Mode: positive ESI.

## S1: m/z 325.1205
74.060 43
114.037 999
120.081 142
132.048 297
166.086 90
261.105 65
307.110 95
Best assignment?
Small ions: 120.081 C8H10N+. Ranked ion formulas (unconfirmed): C15H21N2O4S+ (score 0.38, explains 95%). tR 3.2 min.

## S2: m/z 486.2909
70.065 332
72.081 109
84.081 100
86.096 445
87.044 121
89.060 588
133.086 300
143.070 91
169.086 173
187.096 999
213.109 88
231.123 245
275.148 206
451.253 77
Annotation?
The ion is C21H44NO11+. A better scan would help confirm this. Confidence 0.91. tR 3.4 min.
Assigned peaks: 451.253 = C21H39O10+ (H2O + NH3 lost) | 231.123 = C11H19O5+ | 187.096 = C9H15O4+ | 169.086 = C9H13O3+ | 143.070 = C7H11O3+ | 89.060 = C4H9O2+ | 87.044 = C4H7O2+

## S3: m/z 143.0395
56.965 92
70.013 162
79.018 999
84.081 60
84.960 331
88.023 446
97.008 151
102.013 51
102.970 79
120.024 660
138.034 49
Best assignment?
No confident match or formula. tR 4.2 min.

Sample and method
Species: Homo sapiens
Acquired on: Q Exactive
Study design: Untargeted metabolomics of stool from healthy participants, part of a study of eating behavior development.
Sample metadata: clinical group: healthy; material: stool; method: C18 RP-UHPLC, Q Exactive, positive mode; extract: ethanol-water (9:1)
Study: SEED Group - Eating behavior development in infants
